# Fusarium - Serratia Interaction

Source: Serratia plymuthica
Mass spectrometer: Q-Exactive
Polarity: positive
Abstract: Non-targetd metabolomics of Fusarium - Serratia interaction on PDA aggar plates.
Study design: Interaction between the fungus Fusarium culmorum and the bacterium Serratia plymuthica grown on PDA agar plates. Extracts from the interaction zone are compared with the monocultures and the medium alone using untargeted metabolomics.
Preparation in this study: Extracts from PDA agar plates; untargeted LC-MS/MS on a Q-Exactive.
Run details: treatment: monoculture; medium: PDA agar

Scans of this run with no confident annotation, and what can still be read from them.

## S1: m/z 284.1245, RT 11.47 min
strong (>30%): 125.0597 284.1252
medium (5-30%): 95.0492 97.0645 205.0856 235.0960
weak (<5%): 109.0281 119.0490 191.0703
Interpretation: Ranked ion formulas (unconfirmed): C12H18N3O5+ (90% of fragment height). If right, neutral C12H17N3O5, [M+H]+. Under C12H18N3O5+: assigned ions: 191.0703 C11H11O3+, 125.0597 C7H9O2+, 119.0490 C8H7O+, 109.0281 C6H5O2+, 97.0645 C6H9O+, 95.0492 C6H7O+.

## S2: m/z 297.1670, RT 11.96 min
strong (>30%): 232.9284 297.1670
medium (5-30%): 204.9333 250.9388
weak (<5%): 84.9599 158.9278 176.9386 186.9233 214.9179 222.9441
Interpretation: Ion formula C14H26NaO5+; adduct and structure open. This ion alone may not settle the call.

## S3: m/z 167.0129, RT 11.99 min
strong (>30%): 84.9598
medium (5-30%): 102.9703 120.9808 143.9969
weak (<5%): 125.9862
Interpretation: Reads as inorganic or metal-containing ion.

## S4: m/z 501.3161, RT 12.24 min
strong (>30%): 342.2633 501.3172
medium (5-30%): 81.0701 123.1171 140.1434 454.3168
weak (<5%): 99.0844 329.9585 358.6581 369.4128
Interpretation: By mass alone: 140.1434 C9H18N+, 123.1171 C9H15+, 81.0701 C6H9+. Ranked ion formulas (unconfirmed): C25H45N2O8+ (73% of fragment height).

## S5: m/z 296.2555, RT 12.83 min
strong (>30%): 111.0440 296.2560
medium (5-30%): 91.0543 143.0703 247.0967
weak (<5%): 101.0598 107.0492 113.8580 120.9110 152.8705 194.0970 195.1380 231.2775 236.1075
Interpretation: By mass alone: 91.0543 C7H7+. Possible markers: 91.0543 (benzyl or tropylium).

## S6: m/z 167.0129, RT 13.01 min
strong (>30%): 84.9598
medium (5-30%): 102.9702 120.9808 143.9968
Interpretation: Reads as inorganic or metal-containing ion.

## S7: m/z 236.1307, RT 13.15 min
strong (>30%): 82.0653 [C5H8N+ (loss of C8H10O3)] 95.0491 [C6H7O+ (loss of C7H11NO2)] 110.0600 [C6H8NO+ (loss of C7H10O2)] 127.0753 [C7H11O2+ (loss of C6H7NO)] 148.1120 [C10H14N+ (loss of C3H4O3)] 152.0706 [C8H10NO2+ (loss of C5H8O)] 159.0652 208.1332 [C12H18NO2+ (loss of CO)]
medium (5-30%): 99.0802 [C6H11O+ (loss of C7H7NO2)] 124.0758 [C7H10NO+ (loss of C6H8O2)] 176.1073 [C11H14NO+ (loss of C2H4O2)] 236.1280 [precursor]
Interpretation: Likely formula C13H17NO3 ([M+H]+, ion C13H18NO3+).

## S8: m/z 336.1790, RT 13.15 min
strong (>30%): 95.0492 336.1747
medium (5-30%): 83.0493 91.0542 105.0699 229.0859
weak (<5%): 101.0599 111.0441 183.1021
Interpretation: By mass alone: 105.0699 C8H9+, 95.0492 C6H7O+, 91.0542 C7H7+, 83.0493 C5H7O+. Ranked ion formulas (unconfirmed): C18H26NO5+ (87% of fragment height).

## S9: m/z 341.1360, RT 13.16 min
strong (>30%): 95.0492 [C6H7O+] 205.0835 [C10H14NaO3+ (loss of C8H8O2)] 341.1360 [precursor]
medium (5-30%): 111.0444 [C6H7O2+] 159.0419 [C8H8NaO2+ (loss of C10H14O3)]
weak (<5%): 83.0493 [C5H7O+] 101.0597 [C5H9O2+]
Interpretation: Ion formula probably C18H22NaO5+.

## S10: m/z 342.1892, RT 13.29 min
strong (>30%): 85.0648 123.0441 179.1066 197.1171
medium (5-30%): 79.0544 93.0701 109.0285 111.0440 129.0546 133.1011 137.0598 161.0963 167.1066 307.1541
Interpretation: By mass alone: 133.1011 C10H13+, 123.0441 C7H7O2+, 111.0440 C6H7O2+, 109.0285 C6H5O2+, 93.0701 C7H9+, 85.0648 C5H9O+, 79.0544 C6H7+. Ranked ion formulas (unconfirmed): C15H29NNaO6+ (94% of fragment height).

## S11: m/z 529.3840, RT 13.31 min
strong (>30%): 140.1433 [C9H18N+] 529.3846 [precursor]
medium (5-30%): 81.0700 [C6H9+] 83.0857 [C6H11+] 84.0809 [C5H10N+] 123.1168 [C9H15+] 342.2637 [C19H36NO4+ (loss of C9H17NO3)] 482.3839
weak (<5%): 156.1384 [C9H18NO+] 212.1644 [C12H22NO2+]
Interpretation: Likely formula C28H52N2O7 ([M+H]+, ion C28H53N2O7+).

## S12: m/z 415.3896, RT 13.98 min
strong (>30%): 84.0809 [C5H10N+] 174.1124 [C8H16NO3+] 296.3307 [C20H42N+ (loss of C4H9NO3)]
medium (5-30%): 415.3893 [precursor]
Interpretation: Likely formula C24H50N2O3 ([M+H]+, ion C24H51N2O3+).

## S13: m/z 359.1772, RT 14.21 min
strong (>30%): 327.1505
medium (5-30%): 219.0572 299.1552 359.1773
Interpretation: Likely formula C21H27O3P ([M+H]+, ion C21H28O3P+). Class: Benzene and substituted derivatives.
Structure candidates for C21H27O3P [M+H]+, most likely first: COC(=O)CCCCCCCP(=O)(c1ccccc1)c1ccccc1 (in silico): 0.15; not listed: 0.85

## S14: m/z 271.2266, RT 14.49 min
strong (>30%): 81.0699 [C6H9+ (loss of C10H22O3)] 97.1012 [C7H13+ (loss of C9H18O3)] 121.1013 [C9H13+ (loss of C7H18O3)] 163.1481 181.1587 [C12H21O+ (loss of C4H10O2)] 199.1691 [C12H23O2+ (loss of C4H8O)] 271.2261 [precursor]
medium (5-30%): 83.0856 [C6H11+ (loss of C10H20O3)] 93.0698 [C7H9+ (loss of C9H22O3)] 95.0855 [C7H11+ (loss of C9H20O3)] 97.0648 [C6H9O+ (loss of C10H22O2)] 107.0854 [C8H11+ (loss of C8H20O3)] 109.1012 [C8H13+ (loss of C8H18O3)] 111.0802 [C7H11O+ (loss of C9H20O2)] 125.0962 [C8H13O+ (loss of C8H18O2)] 127.0752 [C7H11O2+ (loss of C9H20O)] 143.0704 [C7H11O3+ (loss of C9H20)] 155.1429 [C10H19O+ (loss of C6H12O2)] 253.2164 [C16H29O2+ (loss of H2O)]
weak (<5%): 111.0440 [C6H7O2+ (loss of C10H24O)] 135.1160 [C10H15+ (loss of C6H16O3)]
Interpretation: Ion formula C16H31O3+; adduct and structure open. Class: Fatty Acyls.

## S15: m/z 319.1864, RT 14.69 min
strong (>30%): 83.0493 [C5H7O+] 84.0445 [C4H6NO+] 122.1090 123.1168 [C9H15+ (loss of C5H12N2O6)] 125.0962 [C8H13O+ (loss of C6H14N2O5)] 170.1175 [C9H16NO2+ (loss of C5H11NO4)]
medium (5-30%): 81.0700 [C6H9+] 83.0857 [C6H11+] 85.0647 [C5H9O+] 86.0602 [C4H8NO+] 107.0854 [C8H11+] 112.0884 115.0389 [C5H7O3+] 139.1118 [C9H15O+ (loss of C5H12N2O5)] 140.1194
Interpretation: Likely formula C14H23NO6 ([M+NH4]+, ion C14H27N2O6+). Class: Fatty Acyls. This ion alone may not settle the call.

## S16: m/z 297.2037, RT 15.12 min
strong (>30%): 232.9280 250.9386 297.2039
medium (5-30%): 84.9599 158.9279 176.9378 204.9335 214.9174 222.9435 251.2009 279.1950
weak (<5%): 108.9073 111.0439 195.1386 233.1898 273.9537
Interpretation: Reads as inorganic or metal-containing ion.

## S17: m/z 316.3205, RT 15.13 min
strong (>30%): 316.3208 [precursor]
medium (5-30%): 88.0757 106.0863
weak (<5%): 255.2313 298.3100 [C19H40NO+ (loss of H2O)]
Interpretation: Ion formula probably C19H42NO2+. This scan alone may not settle the call.

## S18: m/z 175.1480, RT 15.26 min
strong (>30%): 175.1480 [precursor]
medium (5-30%): 81.0703 [C6H9+ (loss of C7H10)] 88.0216 91.0543 [C7H7+ (loss of C6H12)] 92.9496 93.0701 [C7H9+ (loss of C6H10)] 95.0856 [C7H11+ (loss of C6H8)] 105.0699 [C8H9+ (loss of C5H10)] 119.0854 [C9H11+ (loss of C4H8)] 130.0320 133.1010 [C10H13+ (loss of C3H6)] 147.1173 [C11H15+ (loss of C2H4)]
weak (<5%): 148.0395
Interpretation: Ion formula C13H19+; adduct and structure open. Possibly formed in the source.

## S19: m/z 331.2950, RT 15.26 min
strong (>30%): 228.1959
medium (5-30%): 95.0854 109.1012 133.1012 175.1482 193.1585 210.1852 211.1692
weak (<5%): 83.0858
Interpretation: By mass alone: 109.1012 C8H13+, 95.0854 C7H11+. Ranked ion formulas (unconfirmed): C18H39N2O3+ (69% of fragment height).

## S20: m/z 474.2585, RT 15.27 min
strong (>30%): 431.2172 [C19H37NaO7P+ (loss of C2H5N)]
medium (5-30%): 120.9658 195.0031 [C3H9NaO6P+] 311.2572 413.2056 [C19H35NaO6P+ (loss of C2H7NO)] 474.2580 [precursor]
Interpretation: Tentatively the lipid LPE 16:1 (C21H42NO7P, [M+Na]+).

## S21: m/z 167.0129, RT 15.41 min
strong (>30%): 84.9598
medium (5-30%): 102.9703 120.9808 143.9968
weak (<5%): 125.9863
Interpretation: Reads as inorganic or metal-containing ion.

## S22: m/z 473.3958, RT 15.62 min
strong (>30%): 473.3946 [precursor]
medium (5-30%): 130.0496 [C5H8NO3+] 158.0446 [C6H8NO4+] 200.0916 [C9H14NO4+] 232.1175 [C10H18NO5+] 296.3311 [C20H42N+ (loss of C6H11NO5)] 441.3672 [C25H49N2O4+ (loss of CH4O)] 455.3834 [C26H51N2O4+ (loss of H2O)]
weak (<5%): 158.0800 168.1019 [C9H14NO2+] 186.1115 [C9H16NO3+] 214.1079 [C10H16NO4+] 294.3151 [C20H40N+ (loss of C6H13NO5)] 321.3537 393.1240 397.3432 [C23H45N2O3+ (loss of C3H8O2)] 423.3561 [C25H47N2O3+ (loss of CH6O2)]
Interpretation: Likely formula C26H52N2O5 ([M+H]+, ion C26H53N2O5+).
